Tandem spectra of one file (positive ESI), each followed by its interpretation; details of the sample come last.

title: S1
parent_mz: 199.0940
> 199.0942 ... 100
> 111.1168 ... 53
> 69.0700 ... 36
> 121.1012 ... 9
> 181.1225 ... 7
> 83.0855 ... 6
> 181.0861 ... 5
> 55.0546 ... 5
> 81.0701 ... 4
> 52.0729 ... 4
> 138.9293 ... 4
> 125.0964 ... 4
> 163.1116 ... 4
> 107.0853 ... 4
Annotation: Ion formula probably C8H16NaO4+. Observed at 1416 s.
Annotated peaks: 199.0942 C8H16NaO4+ (precursor); 125.0964 C8H13O+ (loss of H3NaO3); 107.0853 C8H11+ (loss of H5NaO4); 83.0855 C6H11+; 81.0701 C6H9+; 69.0700 C5H9+; 55.0546 C4H7+

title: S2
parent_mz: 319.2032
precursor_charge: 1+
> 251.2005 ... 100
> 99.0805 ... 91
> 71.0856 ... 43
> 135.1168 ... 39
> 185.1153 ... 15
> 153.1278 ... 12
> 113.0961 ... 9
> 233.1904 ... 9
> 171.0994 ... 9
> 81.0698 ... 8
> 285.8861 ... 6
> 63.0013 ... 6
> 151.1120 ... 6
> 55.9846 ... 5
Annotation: Fragments with one fitting formula: 153.1278 C10H17O+, 151.1120 C10H15O+, 135.1168 C10H15+, 113.0961 C7H13O+, 99.0805 C6H11O+, 81.0698 C6H9+, 71.0856 C5H11+. Formula candidates: C16H32O4P+ (77% of fragment height). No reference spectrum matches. Observed at 1420 s.

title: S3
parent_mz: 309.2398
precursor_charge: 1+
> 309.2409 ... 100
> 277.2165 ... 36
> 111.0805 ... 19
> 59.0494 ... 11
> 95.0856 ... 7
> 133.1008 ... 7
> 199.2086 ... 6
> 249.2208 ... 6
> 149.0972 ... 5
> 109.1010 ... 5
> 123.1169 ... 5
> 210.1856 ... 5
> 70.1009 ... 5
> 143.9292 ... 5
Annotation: Fragments with one fitting formula: 109.1010 C8H13+, 95.0856 C7H11+, 59.0494 C3H7O+. No formula scored well. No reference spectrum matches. Observed at 1426 s.

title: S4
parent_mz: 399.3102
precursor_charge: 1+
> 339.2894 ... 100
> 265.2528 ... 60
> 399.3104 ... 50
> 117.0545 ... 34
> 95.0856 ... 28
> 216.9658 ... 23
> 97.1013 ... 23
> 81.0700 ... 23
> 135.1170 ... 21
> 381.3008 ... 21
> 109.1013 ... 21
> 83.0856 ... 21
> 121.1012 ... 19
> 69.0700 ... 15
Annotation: Ion formula probably C23H43O5+. Observed at 1423 s.
Annotated peaks: 399.3104 C23H43O5+ (precursor); 381.3008 C23H41O4+ (loss of H2O); 339.2894 C21H39O3+ (loss of C2H4O2); 265.2528 C18H33O+; 135.1170 C10H15+; 117.0545 C5H9O3+; 109.1013 C8H13+; 97.1013 C7H13+; 95.0856 C7H11+; 83.0856 C6H11+; 81.0700 C6H9+; 69.0700 C5H9+

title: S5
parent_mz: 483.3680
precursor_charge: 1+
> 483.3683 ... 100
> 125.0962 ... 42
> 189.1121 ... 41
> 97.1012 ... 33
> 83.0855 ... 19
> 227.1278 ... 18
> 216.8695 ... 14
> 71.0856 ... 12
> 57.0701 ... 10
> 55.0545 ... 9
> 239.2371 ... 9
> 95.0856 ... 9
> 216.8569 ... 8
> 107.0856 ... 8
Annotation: Ion formula probably C28H51O6+. Observed at 1419 s.
Annotated peaks: 483.3683 C28H51O6+ (precursor); 239.2371 C16H31O+; 227.1278 C12H19O4+; 189.1121 C9H17O4+; 125.0962 C8H13O+; 107.0856 C8H11+; 97.1012 C7H13+; 95.0856 C7H11+; 83.0855 C6H11+; 71.0856 C5H11+; 57.0701 C4H9+; 55.0545 C4H7+

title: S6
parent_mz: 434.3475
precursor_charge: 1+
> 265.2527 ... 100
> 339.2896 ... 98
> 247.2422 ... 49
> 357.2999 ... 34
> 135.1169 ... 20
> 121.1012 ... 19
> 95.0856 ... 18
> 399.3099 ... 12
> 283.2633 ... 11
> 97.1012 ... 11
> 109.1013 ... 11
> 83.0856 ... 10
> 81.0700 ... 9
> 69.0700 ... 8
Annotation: Ion C23H48NO6+, likely [M+NH4]+ of C23H44O6; structure open. Observed at 1422 s.
Annotated peaks: 399.3099 C23H43O5+ (loss of H2O + NH3); 357.2999 C21H41O4+ (loss of C2H7NO2); 339.2896 C21H39O3+ (loss of C2H9NO3); 283.2633 C18H35O2+; 135.1169 C10H15+; 109.1013 C8H13+; 97.1012 C7H13+; 95.0856 C7H11+; 83.0856 C6H11+; 81.0700 C6H9+; 69.0700 C5H9+

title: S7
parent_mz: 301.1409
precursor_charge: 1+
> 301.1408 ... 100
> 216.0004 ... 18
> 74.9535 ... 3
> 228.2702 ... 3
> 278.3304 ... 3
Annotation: The ion is C16H22NaO4+. Another ion of the same compound would help confirm this. Observed at 1413 s.

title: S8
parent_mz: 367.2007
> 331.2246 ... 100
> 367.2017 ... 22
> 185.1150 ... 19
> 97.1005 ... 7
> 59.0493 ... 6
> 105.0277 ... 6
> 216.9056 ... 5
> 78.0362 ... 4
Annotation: Precursor loses HCl to 331.2246. Fragments with one fitting formula: 59.0493 C3H7O+. No formula scored well. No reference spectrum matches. Observed at 1411 s.

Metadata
Source given for the study: environmental samples
Study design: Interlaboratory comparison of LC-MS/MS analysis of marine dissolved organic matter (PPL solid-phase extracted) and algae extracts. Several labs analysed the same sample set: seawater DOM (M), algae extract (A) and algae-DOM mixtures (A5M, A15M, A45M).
Method: laboratory 24
Material: algae extract
Extract: PPL solid-phase extraction
Dataset: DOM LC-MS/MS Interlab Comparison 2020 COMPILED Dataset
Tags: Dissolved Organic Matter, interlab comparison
